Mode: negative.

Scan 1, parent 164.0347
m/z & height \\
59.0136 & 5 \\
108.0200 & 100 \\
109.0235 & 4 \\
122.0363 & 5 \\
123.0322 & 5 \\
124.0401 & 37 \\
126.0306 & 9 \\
Tentative composition C8H6NO3-. Much of the strong signal is not assigned to this ion. The spectrum may be mixed. It comes off at 169 s. Energy setting: 35.

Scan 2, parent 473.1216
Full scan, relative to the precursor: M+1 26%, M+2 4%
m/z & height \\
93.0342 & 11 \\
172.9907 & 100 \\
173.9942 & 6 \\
Ranked ion formulas (unconfirmed): C19H25N2O10S- (score 0.87, explains 100%). The first would be C19H26N2O10S as [M-H]-. If C19H25N2O10S-: assigned ions: 172.9907 C6H5O4S-, 93.0342 C6H5O-. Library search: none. It comes off at 278 s. Energy setting: 35.

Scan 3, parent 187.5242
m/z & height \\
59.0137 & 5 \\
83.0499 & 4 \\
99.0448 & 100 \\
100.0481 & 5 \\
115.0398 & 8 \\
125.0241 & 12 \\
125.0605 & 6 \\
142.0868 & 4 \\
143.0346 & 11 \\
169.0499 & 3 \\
Formula: undetermined. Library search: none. It comes off at 151 s. Energy setting: 35.

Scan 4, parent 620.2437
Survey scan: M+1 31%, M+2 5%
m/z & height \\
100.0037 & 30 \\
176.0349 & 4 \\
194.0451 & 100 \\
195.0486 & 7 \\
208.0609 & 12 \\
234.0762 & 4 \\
Ranked ion formulas (unconfirmed): C29H38N3O12- (score 0.57, explains 96%). The first would be C29H39N3O12 as [M-H]-. If C29H38N3O12-: fragment formulas: 234.0762 C12H12NO4-, 208.0609 C10H10NO4-, 194.0451 C9H8NO4-, 176.0349 C9H6NO3-, 100.0037 C3H2NO3-. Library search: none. It comes off at 235 s. Energy setting: 35.

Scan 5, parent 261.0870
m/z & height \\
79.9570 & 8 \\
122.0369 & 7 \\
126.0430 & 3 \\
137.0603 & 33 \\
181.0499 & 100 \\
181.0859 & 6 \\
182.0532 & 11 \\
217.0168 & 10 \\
[M-H-H2O]- of C13H16N2O5; a weak lead is Asp-Phe, NC(CC(=O)O)C(=O)NC(Cc1ccccc1)C(=O)O or something close to it. Another ion of the same compound would help confirm this. The spectrum may be mixed. It comes off at 283 s. Energy setting: 35.
Fragment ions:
- 137.0603: C8H9O2-
- 181.0499: C9H9O4- loss of C4H4N2

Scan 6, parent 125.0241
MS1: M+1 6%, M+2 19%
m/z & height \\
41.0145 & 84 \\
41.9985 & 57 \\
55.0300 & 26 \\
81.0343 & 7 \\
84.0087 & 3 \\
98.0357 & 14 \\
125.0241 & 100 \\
Ion formula C6H5O3-; adduct and structure open. May be an in-source fragment. Much of the strong signal is not assigned to this ion. It comes off at 178 s. Energy setting: 35.

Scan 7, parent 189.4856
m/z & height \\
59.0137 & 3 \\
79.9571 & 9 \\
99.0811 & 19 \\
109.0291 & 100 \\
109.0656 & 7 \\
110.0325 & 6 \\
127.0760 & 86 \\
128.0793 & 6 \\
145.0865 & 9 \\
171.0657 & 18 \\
Formula: undetermined. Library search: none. It comes off at 250 s. Energy setting: 35.

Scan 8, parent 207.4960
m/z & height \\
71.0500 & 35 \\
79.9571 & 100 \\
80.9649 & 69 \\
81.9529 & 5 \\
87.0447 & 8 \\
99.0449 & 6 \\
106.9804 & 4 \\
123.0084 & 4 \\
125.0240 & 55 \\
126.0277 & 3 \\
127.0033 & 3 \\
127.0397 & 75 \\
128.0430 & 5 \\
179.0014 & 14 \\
Formula: undetermined. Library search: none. It comes off at 204 s. Energy setting: 35.

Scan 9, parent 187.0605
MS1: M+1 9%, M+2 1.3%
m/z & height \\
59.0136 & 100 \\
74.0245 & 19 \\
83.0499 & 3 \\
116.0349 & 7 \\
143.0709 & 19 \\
Likely formula C8H12O5 ([M-H]-, ion C8H11O5-). It comes off at 251 s. Energy setting: 35.
Fragment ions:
- 59.0136: C2H3O2-
- 143.0709: C7H11O3- loss of CO2

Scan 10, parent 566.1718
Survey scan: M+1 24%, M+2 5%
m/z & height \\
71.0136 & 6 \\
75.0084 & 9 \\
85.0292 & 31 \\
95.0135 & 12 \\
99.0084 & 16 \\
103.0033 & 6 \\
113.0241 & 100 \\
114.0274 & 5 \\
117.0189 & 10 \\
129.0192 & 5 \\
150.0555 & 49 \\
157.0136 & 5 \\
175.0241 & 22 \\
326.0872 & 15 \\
Low-mass fragments fit 129.0192 C5H5O4-, 117.0189 C4H5O4-, 113.0241 C5H5O3-, 103.0033 C3H3O4-, 99.0084 C4H3O3-, 95.0135 C5H3O2-, 85.0292 C4H5O2-, 75.0084 C2H3O3-, 71.0136 C3H3O2-. Often a marker: 113.0241 (hexuronic acid or hexose fragment); isomers are possible. Ranked ion formulas (unconfirmed): C22H32NO16- (score 0.36, explains 90%). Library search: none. It comes off at 147 s. Energy setting: 35.

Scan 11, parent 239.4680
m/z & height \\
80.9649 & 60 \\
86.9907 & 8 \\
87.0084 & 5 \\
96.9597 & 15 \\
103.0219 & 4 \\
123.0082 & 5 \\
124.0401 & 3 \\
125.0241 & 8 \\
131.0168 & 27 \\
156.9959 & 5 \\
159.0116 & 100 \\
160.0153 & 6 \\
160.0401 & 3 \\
Formula: undetermined. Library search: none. It comes off at 246 s. Energy setting: 35.

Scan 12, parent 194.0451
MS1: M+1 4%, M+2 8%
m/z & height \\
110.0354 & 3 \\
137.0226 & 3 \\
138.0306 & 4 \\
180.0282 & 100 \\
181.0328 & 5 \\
Ion formula C9H8NO4-; adduct and structure open. A better scan would help confirm this. Much of the strong signal is not assigned to this ion. It comes off at 260 s. Energy setting: 35.

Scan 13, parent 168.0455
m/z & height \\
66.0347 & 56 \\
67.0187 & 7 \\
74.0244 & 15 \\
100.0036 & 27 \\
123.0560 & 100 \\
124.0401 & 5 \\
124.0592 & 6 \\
Low-mass fragments fit 74.0244 C2H4NO2-. Formula: undetermined. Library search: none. It comes off at 175 s. Energy setting: 35.

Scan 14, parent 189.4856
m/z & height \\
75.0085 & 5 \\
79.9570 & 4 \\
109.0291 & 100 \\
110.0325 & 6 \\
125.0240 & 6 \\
Formula: undetermined. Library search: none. It comes off at 168 s. Energy setting: 35.

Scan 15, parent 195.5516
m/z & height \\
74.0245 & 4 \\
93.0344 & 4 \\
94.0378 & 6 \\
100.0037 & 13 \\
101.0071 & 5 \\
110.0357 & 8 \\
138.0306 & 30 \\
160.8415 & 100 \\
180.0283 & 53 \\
Formula: undetermined. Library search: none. It comes off at 230 s. Energy setting: 35.

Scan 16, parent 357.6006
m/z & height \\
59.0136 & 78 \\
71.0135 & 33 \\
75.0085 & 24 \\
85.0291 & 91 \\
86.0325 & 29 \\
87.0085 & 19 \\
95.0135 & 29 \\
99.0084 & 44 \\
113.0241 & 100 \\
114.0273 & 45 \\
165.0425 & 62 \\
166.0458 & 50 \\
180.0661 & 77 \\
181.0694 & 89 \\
Low-mass fragments fit 113.0241 C5H5O3-, 99.0084 C4H3O3-, 95.0135 C5H3O2-, 87.0085 C3H3O3-, 85.0291 C4H5O2-, 75.0085 C2H3O3-, 71.0135 C3H3O2-, 59.0136 C2H3O2-. Often a marker: 113.0241 (hexuronic acid or hexose fragment); isomers are possible. Formula: undetermined. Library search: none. It comes off at 240 s. Energy setting: 35.

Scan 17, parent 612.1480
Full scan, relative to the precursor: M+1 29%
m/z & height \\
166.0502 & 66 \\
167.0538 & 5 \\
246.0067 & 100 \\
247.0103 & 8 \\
Formula: undetermined. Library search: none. It comes off at 174 s. Energy setting: 35.

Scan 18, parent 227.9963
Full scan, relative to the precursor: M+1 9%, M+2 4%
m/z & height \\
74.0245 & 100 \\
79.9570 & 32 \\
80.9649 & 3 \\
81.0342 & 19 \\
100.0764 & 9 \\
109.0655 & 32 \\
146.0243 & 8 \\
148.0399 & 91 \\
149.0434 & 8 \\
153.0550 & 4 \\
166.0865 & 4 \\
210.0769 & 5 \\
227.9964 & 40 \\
Likely formula C8H7NO5S ([M-H]-, ion C8H6NO5S-). It comes off at 283 s. Energy setting: 35.
Candidates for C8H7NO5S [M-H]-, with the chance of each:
- (5-hydroxy-1H-indol-6-yl) hydrogen sulfate, O=S(=O)(O)Oc1cc2[nH]ccc2cc1O (0.07)
- (2-oxo-1,3-dihydroindol-5-yl) hydrogen sulfate, O=C1Cc2cc(OS(=O)(=O)O)ccc2N1 (0.04)
- O=S(=O)(O)Oc1cc2cc[nH]c2cc1O (in silico) (0.04)
- 5,6-dihydroxyindole-1-sulfonic acid, O=S(=O)(O)n1ccc2cc(O)c(O)cc21 (0.03)
- other (0.82)
Fragment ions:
- 81.0342: C5H5O-
- 148.0399: C8H6NO2- loss of SO3
- 227.9964: C8H6NO5S- (precursor)

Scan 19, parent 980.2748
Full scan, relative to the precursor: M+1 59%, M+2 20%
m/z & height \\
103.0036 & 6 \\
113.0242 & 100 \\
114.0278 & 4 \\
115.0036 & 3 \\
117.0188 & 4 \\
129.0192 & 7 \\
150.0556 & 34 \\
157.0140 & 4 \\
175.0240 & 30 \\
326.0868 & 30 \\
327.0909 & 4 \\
Low-mass fragments fit 129.0192 C5H5O4-, 113.0242 C5H5O3-, 103.0036 C3H3O4-. Often a marker: 113.0242 (hexuronic acid or hexose fragment); isomers are possible. Formula: undetermined. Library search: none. It comes off at 140 s. Energy setting: 35.

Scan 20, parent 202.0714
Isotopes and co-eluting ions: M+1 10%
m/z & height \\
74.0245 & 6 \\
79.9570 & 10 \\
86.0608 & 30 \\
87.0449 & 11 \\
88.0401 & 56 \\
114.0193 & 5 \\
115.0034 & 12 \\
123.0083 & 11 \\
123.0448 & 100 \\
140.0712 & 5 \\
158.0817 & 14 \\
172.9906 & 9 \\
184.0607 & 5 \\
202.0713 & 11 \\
[M-H]- of C8H13NO5; a weak lead is 2-(butanoylamino)butanedioic acid, CCCC(=O)NC(CC(=O)O)C(=O)O or something close to it. Likely class: Carboxylic acids and derivatives. It comes off at 167 s. Energy setting: 35.
Candidates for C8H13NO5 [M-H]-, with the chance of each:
- 2-(butanoylamino)butanedioic acid, CCCC(=O)NC(CC(=O)O)C(=O)O (0.42)
- other (0.58)
Fragment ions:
- 74.0245: C2H4NO2-
- 86.0608: C4H8NO-
- 87.0449: C4H7O2-
- 88.0401: C3H6NO2-
- 114.0193: C4H4NO3- loss of C4H8O2
- 115.0034: C4H3O4- loss of C4H9NO
- 123.0448: C7H7O2- loss of CH5NO3
- 140.0712: C7H10NO2- loss of CH2O3
- 158.0817: C7H12NO3- loss of CO2
- 184.0607: C8H10NO4- loss of H2O
- 202.0713: C8H12NO5- (precursor)

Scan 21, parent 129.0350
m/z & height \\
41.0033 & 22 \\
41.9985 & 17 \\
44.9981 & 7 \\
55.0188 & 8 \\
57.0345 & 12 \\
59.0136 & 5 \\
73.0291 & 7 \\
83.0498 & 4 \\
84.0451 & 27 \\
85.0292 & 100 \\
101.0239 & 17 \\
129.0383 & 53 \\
Formula: undetermined. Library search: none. It comes off at 162 s. Energy setting: 35.

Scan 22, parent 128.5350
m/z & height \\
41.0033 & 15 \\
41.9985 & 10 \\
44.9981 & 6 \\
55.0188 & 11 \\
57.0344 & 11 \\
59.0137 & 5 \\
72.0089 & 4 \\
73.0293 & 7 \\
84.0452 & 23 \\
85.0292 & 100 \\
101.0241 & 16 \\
Formula: undetermined. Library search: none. It comes off at 163 s. Energy setting: 35.

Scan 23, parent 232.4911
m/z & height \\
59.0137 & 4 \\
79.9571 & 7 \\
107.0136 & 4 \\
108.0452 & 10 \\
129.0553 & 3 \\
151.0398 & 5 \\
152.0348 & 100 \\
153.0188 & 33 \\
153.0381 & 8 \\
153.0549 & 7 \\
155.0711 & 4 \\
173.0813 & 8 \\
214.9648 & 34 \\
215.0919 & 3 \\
Formula: undetermined. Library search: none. It comes off at 280 s. Energy setting: 35.

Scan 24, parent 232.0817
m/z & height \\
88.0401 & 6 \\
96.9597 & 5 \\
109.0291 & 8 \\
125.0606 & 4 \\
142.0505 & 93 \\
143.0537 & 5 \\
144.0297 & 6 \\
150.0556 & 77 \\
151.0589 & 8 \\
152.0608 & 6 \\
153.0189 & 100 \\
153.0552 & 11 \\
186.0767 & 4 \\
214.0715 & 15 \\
Likely formula C9H15NO6 ([M-H]-, ion C9H14NO6-). The spectrum may be mixed. It comes off at 228 s. Energy setting: 35.
Fragment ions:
- 88.0401: C3H6NO2-
- 109.0291: C6H5O2-
- 142.0505: C6H8NO3- loss of C3H6O3
- 144.0297: C5H6NO4- loss of C4H8O2
- 150.0556: C8H8NO2- loss of CH6O4
- 153.0189: C7H5O4- loss of C2H9NO2
- 153.0552: C8H9O3- loss of CH5NO3
- 186.0767: C8H12NO4- loss of CH2O2
- 214.0715: C9H12NO5- loss of H2O

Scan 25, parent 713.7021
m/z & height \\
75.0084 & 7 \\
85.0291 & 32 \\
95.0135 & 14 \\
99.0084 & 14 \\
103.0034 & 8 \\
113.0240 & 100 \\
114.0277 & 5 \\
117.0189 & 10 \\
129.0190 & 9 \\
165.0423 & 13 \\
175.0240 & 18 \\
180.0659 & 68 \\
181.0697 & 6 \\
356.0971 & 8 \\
Low-mass fragments fit 129.0190 C5H5O4-, 117.0189 C4H5O4-, 113.0240 C5H5O3-, 103.0034 C3H3O4-, 99.0084 C4H3O3-, 95.0135 C5H3O2-, 85.0291 C4H5O2-, 75.0084 C2H3O3-. Often a marker: 113.0240 (hexuronic acid or hexose fragment); isomers are possible. Formula: undetermined. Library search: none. It comes off at 239 s. Energy setting: 35.

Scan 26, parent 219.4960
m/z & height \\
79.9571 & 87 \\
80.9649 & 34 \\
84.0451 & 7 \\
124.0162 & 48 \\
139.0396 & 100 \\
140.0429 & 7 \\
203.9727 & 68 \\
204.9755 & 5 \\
Formula: undetermined. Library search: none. It comes off at 164 s. Energy setting: 35.

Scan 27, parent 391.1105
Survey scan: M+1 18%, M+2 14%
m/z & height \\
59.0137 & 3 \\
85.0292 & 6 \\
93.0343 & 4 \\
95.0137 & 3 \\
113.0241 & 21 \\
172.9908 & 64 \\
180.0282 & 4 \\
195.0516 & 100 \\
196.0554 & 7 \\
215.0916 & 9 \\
Possibly a dimer of the ion at 195.0516. Low-mass fragments fit 113.0241 C5H5O3-, 85.0292 C4H5O2-. Often a marker: 113.0241 (hexuronic acid or hexose fragment); isomers are possible. Formula: undetermined. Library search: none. It comes off at 262 s. Energy setting: 35.

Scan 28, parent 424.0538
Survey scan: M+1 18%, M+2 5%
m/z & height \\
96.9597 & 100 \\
Tentative composition C14H18NO12S-. It comes off at 142 s. Energy setting: 35.
Candidates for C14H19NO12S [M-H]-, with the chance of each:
- Cc1ncc(COS(=O)(=O)O)c(CO)c1OC1OC(C(=O)O)C(O)C(O)C1O (in silico) (0.07)
- Cc1ncc(CO)c(COS(=O)(=O)O)c1OC1OC(C(=O)O)C(O)C(O)C1O (in silico) (0.03)
- Cc1ncc(COS(=O)(=O)O)c(COC2OC(C(=O)O)C(O)C(O)C2O)c1O (in silico) (0.03)
- other (0.87)
Fragment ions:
- 96.9597: HO4S-

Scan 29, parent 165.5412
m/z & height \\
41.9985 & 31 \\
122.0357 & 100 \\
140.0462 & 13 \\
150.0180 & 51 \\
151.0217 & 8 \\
Formula: undetermined. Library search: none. It comes off at 152 s. Energy setting: 35.

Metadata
Mass spectrometer: Thermo Orbitrap Exploris 480
Sample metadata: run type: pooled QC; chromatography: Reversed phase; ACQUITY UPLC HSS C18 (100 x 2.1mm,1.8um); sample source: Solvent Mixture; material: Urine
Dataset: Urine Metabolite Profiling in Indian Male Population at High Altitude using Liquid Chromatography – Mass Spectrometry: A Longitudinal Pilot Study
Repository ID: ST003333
